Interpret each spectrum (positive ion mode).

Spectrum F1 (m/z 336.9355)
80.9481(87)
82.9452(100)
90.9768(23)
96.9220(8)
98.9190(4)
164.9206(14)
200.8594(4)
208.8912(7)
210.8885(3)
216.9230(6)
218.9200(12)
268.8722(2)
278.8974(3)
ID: Likely inorganic or metal-containing ion. Confidence 0.80. RT = 38 s

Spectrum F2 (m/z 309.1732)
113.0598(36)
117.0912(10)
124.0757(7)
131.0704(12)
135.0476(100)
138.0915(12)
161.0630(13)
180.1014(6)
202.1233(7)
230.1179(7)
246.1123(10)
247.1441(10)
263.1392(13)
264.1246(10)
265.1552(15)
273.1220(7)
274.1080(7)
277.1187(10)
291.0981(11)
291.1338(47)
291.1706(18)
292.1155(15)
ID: Low-mass fragments fit 138.0915 C8H12NO+, 131.0704 C6H11O3+, 124.0757 C7H10NO+, 117.0912 C6H13O2+. RT = 178 s

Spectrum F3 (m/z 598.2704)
82.0654(3)
110.0600(7) <C6H8NO+>
111.0442(2)
124.0758(24) <C7H10NO+>
125.0598(20) <C7H9O2+>
142.0865(39) <C7H12NO2+>
166.0866(4) <C9H12NO2+>
184.0970(100) <C9H14NO3+>
216.1235(7) <C10H18NO4+>
ID: Ion formula probably C25H44NO15+. Confidence 0.54. RT = 165 s

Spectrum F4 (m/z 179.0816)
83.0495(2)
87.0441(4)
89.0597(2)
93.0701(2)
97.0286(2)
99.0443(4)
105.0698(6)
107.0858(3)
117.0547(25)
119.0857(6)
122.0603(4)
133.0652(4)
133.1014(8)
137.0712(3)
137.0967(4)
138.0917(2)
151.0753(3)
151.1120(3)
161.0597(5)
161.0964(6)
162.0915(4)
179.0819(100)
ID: Ion formula probably C9H11N2O2+. RT = 51 s

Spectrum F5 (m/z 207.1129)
105.0697(2) <C8H9+>
119.0854(2) <C9H11+>
120.0807(3) <C8H10N+>
129.0180(2)
139.0023(6)
143.0338(5)
146.0603(7) <C9H8NO+>
147.0801(3) <C10H11O+>
148.0756(2) <C9H10NO+>
157.0135(4)
161.0956(2)
162.0907(3) <C10H12NO+>
163.0861(2) <C9H11N2O+>
163.1228(2) <C10H15N2+>
164.1072(45) <C10H14NO+>
171.0286(3)
189.0669(3)
189.1034(5) <C11H13N2O+>
190.0511(2)
190.0856(4) <C11H12NO2+>
194.0807(2)
207.1127(100) <C11H15N2O2+ precursor>
ID: Ion C11H15N2O2+, likely [M+H]+ of C11H14N2O2; structure open. Confidence 0.90. RT = 71 s

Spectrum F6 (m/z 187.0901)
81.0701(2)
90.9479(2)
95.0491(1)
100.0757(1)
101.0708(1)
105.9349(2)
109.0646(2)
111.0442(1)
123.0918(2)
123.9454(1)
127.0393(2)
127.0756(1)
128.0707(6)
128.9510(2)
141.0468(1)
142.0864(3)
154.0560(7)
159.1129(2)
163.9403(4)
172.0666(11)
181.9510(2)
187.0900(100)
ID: Low-mass fragments fit 123.0918 C7H11N2+, 109.0646 C7H9O+, 101.0708 C4H9N2O+, 100.0757 C5H10NO+, 95.0491 C6H7O+, 81.0701 C6H9+. RT = 65 s

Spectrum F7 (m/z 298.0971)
87.0442(44) <C4H7O2+>
89.0599(25)
103.0391(47) <C4H7O3+>
114.0915(11) <C6H12NO+>
121.0860(19)
131.0703(19) <C6H11O3+>
133.0862(38)
136.0620(100) <C5H6N5+>
147.0652(8)
151.0964(12)
164.1064(10)
192.1020(6)
207.1230(34)
235.1185(21) <C11H15N4O2+>
236.0922(7)
253.1294(66)
263.1295(11)
280.1152(12)
280.1563(9)
280.1918(10)
281.1165(21)
281.1485(17)
ID: Ion formula probably C11H16N5O3S+. This spectrum alone may not be enough to confirm it. Confidence 0.52. RT = 146 s.
Ranked candidates for C11H15N5O3S [M+H]+: 5'-methylthioadenosine, CSCC1OC(n2cnc3c(N)ncnc32)C(O)C1O: 0.20; other: 0.80

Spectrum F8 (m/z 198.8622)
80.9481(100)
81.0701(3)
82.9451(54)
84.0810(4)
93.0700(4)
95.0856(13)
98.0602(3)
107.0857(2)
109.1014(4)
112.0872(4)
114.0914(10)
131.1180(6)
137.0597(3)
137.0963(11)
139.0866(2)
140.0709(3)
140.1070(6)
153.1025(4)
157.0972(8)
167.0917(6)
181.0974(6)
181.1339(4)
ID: Likely inorganic or metal-containing ion. Confidence 0.80. RT = 40 s

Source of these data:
Source given for the study: Ocean Environmental Samples
MS platform: Q Exactive
Study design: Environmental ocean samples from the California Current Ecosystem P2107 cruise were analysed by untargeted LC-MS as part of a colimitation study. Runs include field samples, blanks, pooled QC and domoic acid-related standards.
Method: Q Exactive
Dataset: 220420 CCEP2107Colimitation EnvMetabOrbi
Keywords: Ocean
